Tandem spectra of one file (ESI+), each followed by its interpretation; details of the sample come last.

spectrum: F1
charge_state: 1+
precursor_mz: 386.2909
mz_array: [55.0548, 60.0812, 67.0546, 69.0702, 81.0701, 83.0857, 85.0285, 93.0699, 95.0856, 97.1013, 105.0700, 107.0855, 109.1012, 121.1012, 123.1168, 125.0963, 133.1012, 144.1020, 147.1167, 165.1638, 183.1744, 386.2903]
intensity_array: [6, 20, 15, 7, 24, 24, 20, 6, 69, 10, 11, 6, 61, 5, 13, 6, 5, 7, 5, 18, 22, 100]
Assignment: C21H40NO5+; most likely C21H39NO5 as [M+H]+. No structure assigned. Estimated probability 0.86. Retention time: 3.4 min.
Annotated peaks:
- 55.0548 C4H7+
- 60.0812 C3H10N+
- 67.0546 C5H7+
- 69.0702 C5H9+
- 81.0701 C6H9+
- 83.0857 C6H11+
- 85.0285 C4H5O2+
- 93.0699 C7H9+
- 95.0856 C7H11+
- 97.1013 C7H13+
- 105.0700 C8H9+
- 107.0855 C8H11+
- 109.1012 C8H13+
- 123.1168 C9H15+
- 125.0963 C8H13O+
- 133.1012 C10H13+
- 144.1020 C7H14NO2+
- 147.1167 C11H15+
- 165.1638 C12H21+
- 183.1744 C12H23O+
- 386.2903 C21H40NO5+ (precursor)

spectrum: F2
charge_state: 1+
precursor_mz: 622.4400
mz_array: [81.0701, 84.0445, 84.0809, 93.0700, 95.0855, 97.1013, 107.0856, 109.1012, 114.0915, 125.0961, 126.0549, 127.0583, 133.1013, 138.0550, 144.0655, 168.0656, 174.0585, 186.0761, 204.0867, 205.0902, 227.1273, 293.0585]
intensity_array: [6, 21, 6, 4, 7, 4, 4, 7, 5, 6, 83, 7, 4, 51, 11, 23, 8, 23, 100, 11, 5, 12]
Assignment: Low-mass fragments fit 144.0655 C6H10NO3+, 109.1012 C8H13+, 95.0855 C7H11+, 84.0809 C5H10N+, 84.0445 C4H6NO+, 81.0701 C6H9+. Retention time: 3.4 min.

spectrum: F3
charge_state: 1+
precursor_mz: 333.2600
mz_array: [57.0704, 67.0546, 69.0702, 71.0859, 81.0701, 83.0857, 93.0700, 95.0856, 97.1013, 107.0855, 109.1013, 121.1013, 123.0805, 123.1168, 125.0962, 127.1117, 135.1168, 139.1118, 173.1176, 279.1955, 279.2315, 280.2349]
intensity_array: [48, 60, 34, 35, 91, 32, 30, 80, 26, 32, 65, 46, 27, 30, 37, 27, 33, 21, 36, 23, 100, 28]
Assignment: Low-mass fragments fit 135.1168 C10H15+, 123.1168 C9H15+, 109.1013 C8H13+, 107.0855 C8H11+, 97.1013 C7H13+, 95.0856 C7H11+, 93.0700 C7H9+, 83.0857 C6H11+, 81.0701 C6H9+, 71.0859 C5H11+, 69.0702 C5H9+, 67.0546 C5H7+, 57.0704 C4H9+. Retention time: 3.4 min.

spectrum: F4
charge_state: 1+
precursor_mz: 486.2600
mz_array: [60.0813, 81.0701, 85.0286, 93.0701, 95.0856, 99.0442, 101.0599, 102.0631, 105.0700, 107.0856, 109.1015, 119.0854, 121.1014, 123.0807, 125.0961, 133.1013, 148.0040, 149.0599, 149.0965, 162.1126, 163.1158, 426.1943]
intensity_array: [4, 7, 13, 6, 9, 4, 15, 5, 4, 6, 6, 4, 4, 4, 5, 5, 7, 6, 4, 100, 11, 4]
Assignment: Low-mass fragments fit 133.1013 C10H13+, 109.1015 C8H13+, 107.0856 C8H11+, 95.0856 C7H11+, 93.0701 C7H9+, 85.0286 C4H5O2+, 81.0701 C6H9+. Retention time: 3.4 min.

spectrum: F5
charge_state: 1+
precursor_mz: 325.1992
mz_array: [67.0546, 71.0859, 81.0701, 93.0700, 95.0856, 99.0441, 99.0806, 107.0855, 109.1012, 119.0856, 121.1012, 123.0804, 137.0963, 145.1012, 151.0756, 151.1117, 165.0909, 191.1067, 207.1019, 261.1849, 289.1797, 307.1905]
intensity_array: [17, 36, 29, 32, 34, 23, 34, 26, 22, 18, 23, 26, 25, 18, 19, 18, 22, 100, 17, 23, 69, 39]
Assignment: A weak lead: FA 18:4;O3, C18H28O5, [M+H]+. Estimated probability 0.58. Retention time: 3.4 min.
Annotated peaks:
- 67.0546 C5H7+
- 71.0859 C5H11+
- 81.0701 C6H9+
- 93.0700 C7H9+
- 95.0856 C7H11+
- 99.0441 C5H7O2+
- 99.0806 C6H11O+
- 107.0855 C8H11+
- 109.1012 C8H13+
- 119.0856 C9H11+
- 123.0804 C8H11O+
- 137.0963 C9H13O+ (C9H16O4 lost)
- 145.1012 C11H13+ (C7H16O5 lost)
- 151.0756 C9H11O2+ (C9H18O3 lost)
- 151.1117 C10H15O+ (C8H14O4 lost)
- 165.0909 C10H13O2+ (C8H16O3 lost)
- 191.1067 C12H15O2+ (C6H14O3 lost)
- 207.1019 C12H15O3+ (C6H14O2 lost)
- 261.1849 C17H25O2+ (CH2O2 + H2O lost)
- 289.1797 C18H25O3+ (2 H2O lost)
- 307.1905 C18H27O4+ (H2O lost)

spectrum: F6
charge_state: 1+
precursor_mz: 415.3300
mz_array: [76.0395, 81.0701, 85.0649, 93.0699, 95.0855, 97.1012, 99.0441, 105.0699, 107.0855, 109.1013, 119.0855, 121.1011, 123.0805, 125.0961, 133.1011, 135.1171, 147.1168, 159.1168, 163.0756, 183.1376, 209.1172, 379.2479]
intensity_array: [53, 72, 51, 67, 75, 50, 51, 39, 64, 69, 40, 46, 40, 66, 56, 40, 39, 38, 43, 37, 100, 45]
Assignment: Low-mass fragments fit 159.1168 C12H15+, 147.1168 C11H15+, 135.1171 C10H15+, 133.1011 C10H13+, 119.0855 C9H11+, 109.1013 C8H13+, 107.0855 C8H11+, 105.0699 C8H9+, 97.1012 C7H13+, 95.0855 C7H11+, 93.0699 C7H9+, 81.0701 C6H9+, 76.0395 C2H6NO2+. Retention time: 3.4 min.

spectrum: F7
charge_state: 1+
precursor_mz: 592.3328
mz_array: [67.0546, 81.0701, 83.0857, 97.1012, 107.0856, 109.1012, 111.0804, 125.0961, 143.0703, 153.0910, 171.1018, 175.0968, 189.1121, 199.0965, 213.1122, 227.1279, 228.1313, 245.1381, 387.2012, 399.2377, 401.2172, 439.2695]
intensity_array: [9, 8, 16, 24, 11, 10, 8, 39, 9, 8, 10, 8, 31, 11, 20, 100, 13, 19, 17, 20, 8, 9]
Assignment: Ion formula probably C28H50NO12+. Retention time: 3.4 min.
Annotated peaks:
- 67.0546 C5H7+
- 81.0701 C6H9+
- 83.0857 C6H11+
- 97.1012 C7H13+
- 107.0856 C8H11+
- 109.1012 C8H13+
- 111.0804 C7H11O+
- 125.0961 C8H13O+
- 143.0703 C7H11O3+
- 153.0910 C9H13O2+
- 171.1018 C9H15O3+
- 175.0968 C8H15O4+
- 189.1121 C9H17O4+
- 199.0965 C10H15O4+
- 213.1122 C11H17O4+
- 227.1279 C12H19O4+
- 245.1381 C12H21O5+
- 387.2012 C19H31O8+
- 399.2377 C21H35O7+ (C7H15NO5 lost)
- 401.2172 C20H33O8+ (C8H17NO4 lost)
- 439.2695 C24H39O7+ (C4H11NO5 lost)

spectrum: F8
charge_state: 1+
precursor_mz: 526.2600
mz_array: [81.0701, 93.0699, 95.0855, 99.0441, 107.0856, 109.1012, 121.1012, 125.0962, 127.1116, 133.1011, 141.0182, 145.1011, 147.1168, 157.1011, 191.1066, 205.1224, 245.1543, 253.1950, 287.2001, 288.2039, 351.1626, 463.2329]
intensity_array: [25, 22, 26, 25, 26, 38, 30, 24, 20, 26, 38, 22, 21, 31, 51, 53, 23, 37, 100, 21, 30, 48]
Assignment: Candidate ion formulas, none certain: C33H36NO5+ (score 0.23, explains 96%). Low-mass fragments fit 157.1011 C12H13+, 147.1168 C11H15+, 145.1011 C11H13+, 133.1011 C10H13+, 109.1012 C8H13+, 107.0856 C8H11+, 95.0855 C7H11+, 93.0699 C7H9+, 81.0701 C6H9+. Retention time: 3.4 min.

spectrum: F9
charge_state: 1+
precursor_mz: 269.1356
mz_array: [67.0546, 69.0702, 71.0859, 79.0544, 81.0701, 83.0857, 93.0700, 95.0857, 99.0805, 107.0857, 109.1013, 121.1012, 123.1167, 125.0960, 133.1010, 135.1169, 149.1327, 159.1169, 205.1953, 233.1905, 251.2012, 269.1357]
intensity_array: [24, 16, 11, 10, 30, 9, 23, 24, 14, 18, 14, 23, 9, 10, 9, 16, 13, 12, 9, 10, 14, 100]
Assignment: Ion formula probably C12H22NaO5+. This spectrum alone may not be enough to confirm it. Estimated probability 0.68. Retention time: 3.5 min.
Annotated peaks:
- 67.0546 C5H7+
- 69.0702 C5H9+
- 71.0859 C5H11+ (C7H11NaO5 lost)
- 79.0544 C6H7+ (C6H15NaO5 lost)
- 81.0701 C6H9+ (C6H13NaO5 lost)
- 83.0857 C6H11+ (C6H11NaO5 lost)
- 93.0700 C7H9+ (C5H13NaO5 lost)
- 95.0857 C7H11+ (C5H11NaO5 lost)
- 99.0805 C6H11O+ (C6H11NaO4 lost)
- 107.0857 C8H11+ (C4H11NaO5 lost)
- 109.1013 C8H13+ (C4H9NaO5 lost)
- 123.1167 C9H15+ (C3H7NaO5 lost)
- 125.0960 C8H13O+ (C4H9NaO4 lost)
- 133.1010 C10H13+ (C2H9NaO5 lost)
- 135.1169 C10H15+ (C2H7NaO5 lost)
- 149.1327 C11H17+ (CH5NaO5 lost)
- 269.1357 C12H22NaO5+ (precursor)

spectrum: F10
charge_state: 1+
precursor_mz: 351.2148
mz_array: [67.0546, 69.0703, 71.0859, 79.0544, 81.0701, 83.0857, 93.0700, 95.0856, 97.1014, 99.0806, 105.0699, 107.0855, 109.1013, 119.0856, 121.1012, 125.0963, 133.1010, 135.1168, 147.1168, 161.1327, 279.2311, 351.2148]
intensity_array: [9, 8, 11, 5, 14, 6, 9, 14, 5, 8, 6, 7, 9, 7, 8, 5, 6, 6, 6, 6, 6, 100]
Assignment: Low-mass fragments fit 161.1327 C12H17+, 147.1168 C11H15+, 135.1168 C10H15+, 133.1010 C10H13+, 119.0856 C9H11+, 109.1013 C8H13+, 107.0855 C8H11+, 105.0699 C8H9+, 97.1014 C7H13+, 95.0856 C7H11+, 93.0700 C7H9+, 83.0857 C6H11+, 81.0701 C6H9+, 79.0544 C6H7+, 71.0859 C5H11+, 69.0703 C5H9+, 67.0546 C5H7+. Retention time: 3.5 min.

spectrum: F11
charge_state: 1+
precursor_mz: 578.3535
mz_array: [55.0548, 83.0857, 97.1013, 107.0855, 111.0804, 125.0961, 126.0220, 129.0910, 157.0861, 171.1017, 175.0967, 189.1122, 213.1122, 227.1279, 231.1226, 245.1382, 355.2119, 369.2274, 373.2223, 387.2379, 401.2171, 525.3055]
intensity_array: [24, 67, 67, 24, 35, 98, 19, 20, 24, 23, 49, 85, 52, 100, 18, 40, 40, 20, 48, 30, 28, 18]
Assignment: Ion formula probably C28H52NO11+. Retention time: 3.5 min.
Annotated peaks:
- 55.0548 C4H7+
- 83.0857 C6H11+
- 97.1013 C7H13+
- 107.0855 C8H11+
- 111.0804 C7H11O+
- 125.0961 C8H13O+
- 129.0910 C7H13O2+
- 157.0861 C8H13O3+
- 171.1017 C9H15O3+
- 175.0967 C8H15O4+
- 189.1122 C9H17O4+
- 213.1122 C11H17O4+
- 227.1279 C12H19O4+
- 231.1226 C11H19O5+
- 245.1382 C12H21O5+
- 355.2119 C19H31O6+
- 369.2274 C20H33O6+
- 373.2223 C19H33O7+
- 387.2379 C20H35O7+ (C8H17NO4 lost)
- 401.2171 C20H33O8+ (C8H19NO3 lost)
- 525.3055 C28H45O9+ (2 H2O + NH3 lost)

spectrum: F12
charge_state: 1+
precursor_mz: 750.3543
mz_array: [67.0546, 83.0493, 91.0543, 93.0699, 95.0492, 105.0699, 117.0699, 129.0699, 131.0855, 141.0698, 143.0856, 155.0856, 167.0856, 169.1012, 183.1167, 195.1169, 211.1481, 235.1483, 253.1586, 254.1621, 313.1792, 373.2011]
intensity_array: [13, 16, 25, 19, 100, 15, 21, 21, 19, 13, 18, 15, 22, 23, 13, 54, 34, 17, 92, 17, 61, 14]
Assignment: C34H56NO17+; most likely C34H52O17 as [M+NH4]+. No structure assigned. Estimated probability 0.75. Retention time: 3.5 min.
Annotated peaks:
- 67.0546 C5H7+
- 83.0493 C5H7O+
- 91.0543 C7H7+
- 93.0699 C7H9+
- 95.0492 C6H7O+
- 105.0699 C8H9+
- 117.0699 C9H9+
- 129.0699 C10H9+
- 131.0855 C10H11+
- 141.0698 C11H9+
- 143.0856 C11H11+
- 155.0856 C12H11+
- 167.0856 C13H11+
- 169.1012 C13H13+
- 183.1167 C14H15+
- 195.1169 C15H15+
- 211.1481 C16H19+
- 235.1483 C18H19+
- 253.1586 C18H21O+
- 313.1792 C20H25O3+
- 373.2011 C22H29O5+

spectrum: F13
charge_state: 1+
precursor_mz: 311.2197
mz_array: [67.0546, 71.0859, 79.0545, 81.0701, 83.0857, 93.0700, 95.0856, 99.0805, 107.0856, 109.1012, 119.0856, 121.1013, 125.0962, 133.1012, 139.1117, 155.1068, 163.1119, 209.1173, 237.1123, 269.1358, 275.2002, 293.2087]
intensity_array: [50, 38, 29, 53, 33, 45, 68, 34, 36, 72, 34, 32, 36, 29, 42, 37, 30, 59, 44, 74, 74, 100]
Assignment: Ion formula probably C18H31O4+. A better scan would help confirm this. Estimated probability 0.71. Retention time: 3.5 min.
Annotated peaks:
- 67.0546 C5H7+
- 71.0859 C5H11+
- 79.0545 C6H7+
- 81.0701 C6H9+
- 83.0857 C6H11+
- 93.0700 C7H9+
- 95.0856 C7H11+
- 99.0805 C6H11O+
- 107.0856 C8H11+
- 109.1012 C8H13+
- 119.0856 C9H11+ (C9H20O4 lost)
- 125.0962 C8H13O+ (C10H18O3 lost)
- 133.1012 C10H13+ (C8H18O4 lost)
- 139.1117 C9H15O+ (C9H16O3 lost)
- 155.1068 C9H15O2+ (C9H16O2 lost)
- 163.1119 C11H15O+ (C7H16O3 lost)
- 209.1173 C12H17O3+ (C6H14O lost)
- 275.2002 C18H27O2+ (2 H2O lost)

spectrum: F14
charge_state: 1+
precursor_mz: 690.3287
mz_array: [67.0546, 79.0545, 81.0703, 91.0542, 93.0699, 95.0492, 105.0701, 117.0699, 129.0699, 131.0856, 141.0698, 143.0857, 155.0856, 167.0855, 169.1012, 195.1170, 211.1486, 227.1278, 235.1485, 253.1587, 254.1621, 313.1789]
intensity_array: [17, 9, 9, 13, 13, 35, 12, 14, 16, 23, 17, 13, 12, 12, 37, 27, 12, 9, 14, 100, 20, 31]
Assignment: C32H52NO15+; most likely C32H48O15 as [M+NH4]+. No structure assigned. Estimated probability 0.82. Retention time: 3.5 min.
Annotated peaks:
- 67.0546 C5H7+
- 79.0545 C6H7+
- 81.0703 C6H9+
- 91.0542 C7H7+
- 93.0699 C7H9+
- 95.0492 C6H7O+
- 105.0701 C8H9+
- 117.0699 C9H9+
- 129.0699 C10H9+
- 131.0856 C10H11+
- 141.0698 C11H9+
- 143.0857 C11H11+
- 155.0856 C12H11+
- 167.0855 C13H11+
- 169.1012 C13H13+
- 195.1170 C15H15+
- 211.1486 C16H19+
- 227.1278 C12H19O4+
- 235.1485 C18H19+
- 253.1587 C18H21O+
- 313.1789 C20H25O3+

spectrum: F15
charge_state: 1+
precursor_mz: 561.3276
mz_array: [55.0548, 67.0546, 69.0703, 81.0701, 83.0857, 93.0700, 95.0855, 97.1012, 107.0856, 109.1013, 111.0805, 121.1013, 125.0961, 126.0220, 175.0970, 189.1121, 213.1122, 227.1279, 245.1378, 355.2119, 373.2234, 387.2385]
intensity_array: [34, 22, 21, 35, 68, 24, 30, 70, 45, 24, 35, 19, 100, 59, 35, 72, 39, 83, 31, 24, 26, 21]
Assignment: Low-mass fragments fit 109.1013 C8H13+, 107.0856 C8H11+, 97.1012 C7H13+, 95.0855 C7H11+, 93.0700 C7H9+, 83.0857 C6H11+, 81.0701 C6H9+, 69.0703 C5H9+, 67.0546 C5H7+, 55.0548 C4H7+. Retention time: 3.5 min.

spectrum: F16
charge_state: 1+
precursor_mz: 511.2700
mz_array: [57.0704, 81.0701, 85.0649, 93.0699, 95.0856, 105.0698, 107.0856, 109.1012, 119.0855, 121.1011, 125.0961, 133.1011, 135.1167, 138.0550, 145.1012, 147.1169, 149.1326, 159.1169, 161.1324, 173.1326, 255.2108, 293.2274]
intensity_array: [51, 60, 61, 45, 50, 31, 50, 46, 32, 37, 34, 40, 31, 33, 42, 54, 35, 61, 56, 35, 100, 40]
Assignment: Candidate ion formulas, none certain: C30H39O7+ (score 0.59, explains 96%). Assuming C30H39O7+: fragments: 293.2274 C22H29+, 255.2108 C19H27+, 173.1326 C13H17+, 161.1324 C12H17+, 159.1169 C12H15+, 149.1326 C11H17+, 147.1169 C11H15+, 145.1012 C11H13+, 135.1167 C10H15+, 133.1011 C10H13+, 125.0961 C8H13O+, 119.0855 C9H11+, 109.1012 C8H13+, 107.0856 C8H11+, 105.0698 C8H9+, 95.0856 C7H11+, 93.0699 C7H9+, 85.0649 C5H9O+, 81.0701 C6H9+, 57.0704 C4H9+. Retention time: 3.5 min.

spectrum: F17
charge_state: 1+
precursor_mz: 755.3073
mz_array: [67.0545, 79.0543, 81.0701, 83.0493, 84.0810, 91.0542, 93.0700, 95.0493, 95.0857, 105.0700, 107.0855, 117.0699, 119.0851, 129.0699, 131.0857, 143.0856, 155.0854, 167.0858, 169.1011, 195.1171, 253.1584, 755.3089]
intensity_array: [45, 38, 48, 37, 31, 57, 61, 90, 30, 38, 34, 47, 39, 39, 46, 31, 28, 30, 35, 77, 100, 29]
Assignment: Candidate ion formulas, none certain: C31H51N2O19+ (score 0.77, explains 100%). Assuming C31H51N2O19+: peaks explained: 253.1584 C18H21O+, 195.1171 C15H15+, 169.1011 C13H13+, 167.0858 C13H11+, 155.0854 C12H11+, 143.0856 C11H11+, 131.0857 C10H11+, 129.0699 C10H9+, 119.0851 C9H11+, 117.0699 C9H9+, 107.0855 C8H11+, 105.0700 C8H9+, 95.0857 C7H11+, 95.0493 C6H7O+, 93.0700 C7H9+, 91.0542 C7H7+, 84.0810 C5H10N+, 83.0493 C5H7O+, 81.0701 C6H9+, 79.0543 C6H7+, 67.0545 C5H7+. Retention time: 3.5 min.

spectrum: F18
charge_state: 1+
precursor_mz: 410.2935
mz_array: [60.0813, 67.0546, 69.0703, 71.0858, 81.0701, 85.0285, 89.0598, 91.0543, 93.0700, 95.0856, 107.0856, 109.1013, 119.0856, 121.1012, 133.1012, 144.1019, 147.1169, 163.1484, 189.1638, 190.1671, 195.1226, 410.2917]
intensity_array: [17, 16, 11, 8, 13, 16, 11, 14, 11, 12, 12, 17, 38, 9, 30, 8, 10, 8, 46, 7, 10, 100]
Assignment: C23H40NO5+; most likely C23H39NO5 as [M+H]+. No structure assigned. Estimated probability 0.80. Retention time: 3.5 min.
Annotated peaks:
- 60.0813 C3H10N+
- 67.0546 C5H7+
- 69.0703 C5H9+
- 71.0858 C5H11+
- 81.0701 C6H9+
- 85.0285 C4H5O2+
- 91.0543 C7H7+
- 93.0700 C7H9+
- 95.0856 C7H11+
- 107.0856 C8H11+
- 109.1013 C8H13+
- 119.0856 C9H11+
- 133.1012 C10H13+
- 144.1019 C7H14NO2+
- 147.1169 C11H15+
- 163.1484 C12H19+
- 189.1638 C14H21+
- 195.1226 C8H19O5+
- 410.2917 C23H40NO5+ (precursor)

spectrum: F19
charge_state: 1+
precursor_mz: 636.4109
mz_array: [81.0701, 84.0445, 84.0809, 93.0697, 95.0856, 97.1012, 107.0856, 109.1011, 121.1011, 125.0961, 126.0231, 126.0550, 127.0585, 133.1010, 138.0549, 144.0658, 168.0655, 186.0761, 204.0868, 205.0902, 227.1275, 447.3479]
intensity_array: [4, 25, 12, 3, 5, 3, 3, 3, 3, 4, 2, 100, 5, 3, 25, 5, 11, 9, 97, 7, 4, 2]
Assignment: Candidate ion formulas, none certain: C35H58NO9+ (score 0.57, explains 92%). Assuming C35H58NO9+: peaks explained: 227.1275 C12H19O4+, 204.0868 C8H14NO5+, 186.0761 C8H12NO4+, 168.0655 C8H10NO3+, 125.0961 C8H13O+, 95.0856 C7H11+. Retention time: 3.5 min.

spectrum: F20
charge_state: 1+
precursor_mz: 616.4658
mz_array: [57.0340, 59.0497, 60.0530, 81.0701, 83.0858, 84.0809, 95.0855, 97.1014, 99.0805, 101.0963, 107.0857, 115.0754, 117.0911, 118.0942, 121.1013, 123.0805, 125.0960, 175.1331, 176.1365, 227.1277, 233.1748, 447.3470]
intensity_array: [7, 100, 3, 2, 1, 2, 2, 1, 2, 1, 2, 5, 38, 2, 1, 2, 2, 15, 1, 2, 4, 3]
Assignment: Likely PPG (10), CC(O)COC(C)COC(C)COC(C)COC(C)COC(C)COC(C)COC(C)COC(C)COC(C)CO (C30H62O11, [M+NH4]+). Class: Organooxygen compounds. Estimated probability 0.81. Retention time: 3.5 min.
Annotated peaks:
- 57.0340 C3H5O+
- 59.0497 C3H7O+
- 115.0754 C6H11O2+
- 117.0911 C6H13O2+
- 175.1331 C9H19O3+
- 233.1748 C12H25O4+
Chance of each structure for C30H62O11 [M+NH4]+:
- 0.81 PPG (10), CC(O)COC(C)COC(C)COC(C)COC(C)COC(C)COC(C)COC(C)COC(C)COC(C)CO
- 0.06 CC(O)COC(C)COC(C)COC(C)COC(C)COCC(C)OCC(C)OCC(C)OCC(C)OCC(C)O
- 0.13 none of these

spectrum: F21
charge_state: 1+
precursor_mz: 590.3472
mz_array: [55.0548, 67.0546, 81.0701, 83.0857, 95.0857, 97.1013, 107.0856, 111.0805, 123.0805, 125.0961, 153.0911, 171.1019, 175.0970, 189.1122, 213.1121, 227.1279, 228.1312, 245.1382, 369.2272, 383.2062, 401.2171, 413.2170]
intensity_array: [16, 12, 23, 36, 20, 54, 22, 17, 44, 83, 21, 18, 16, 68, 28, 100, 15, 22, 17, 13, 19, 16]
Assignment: Candidate ion formulas, none certain: C29H53NO9P+ (score 0.19, explains 96%); C28H52N3O8S+ (score 0.09, explains 96%). Low-mass fragments fit 107.0856 C8H11+, 97.1013 C7H13+, 95.0857 C7H11+, 83.0857 C6H11+, 81.0701 C6H9+, 67.0546 C5H7+, 55.0548 C4H7+. Retention time: 3.5 min.

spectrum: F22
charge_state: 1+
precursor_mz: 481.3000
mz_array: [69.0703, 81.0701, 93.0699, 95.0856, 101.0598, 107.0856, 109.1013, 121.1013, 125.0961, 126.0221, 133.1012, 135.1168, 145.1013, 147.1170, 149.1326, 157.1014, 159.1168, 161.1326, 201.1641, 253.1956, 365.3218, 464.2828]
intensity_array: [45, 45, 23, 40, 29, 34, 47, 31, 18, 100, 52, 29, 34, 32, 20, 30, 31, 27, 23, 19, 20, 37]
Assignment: C27H45O5S+; most likely C27H48O7S as [M+H-2H2O]+. No structure assigned. Class: Steroids and steroid derivatives. A better scan would help confirm this. Estimated probability 0.82. Retention time: 3.5 min.
Annotated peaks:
- 69.0703 C5H9+
- 81.0701 C6H9+
- 93.0699 C7H9+
- 95.0856 C7H11+
- 101.0598 C5H9O2+
- 107.0856 C8H11+
- 109.1013 C8H13+
- 125.0961 C8H13O+
- 133.1012 C10H13+
- 135.1168 C10H15+
- 145.1013 C11H13+
- 147.1170 C11H15+
- 149.1326 C11H17+
- 157.1014 C12H13+
- 159.1168 C12H15+
- 161.1326 C12H17+
- 201.1641 C15H21+
- 253.1956 C19H25+
- 365.3218 C24H45S+ (C3O5 lost)

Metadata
Organism or sample type: Homo sapiens
Instrument: Q Exactive
Study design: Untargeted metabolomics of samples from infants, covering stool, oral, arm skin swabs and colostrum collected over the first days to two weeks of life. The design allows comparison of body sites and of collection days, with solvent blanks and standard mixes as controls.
Sample: material: feces; method: C18 reverse phase, positive ESI, Q Exactive; extract: ethanol-water (9:1)
Accession: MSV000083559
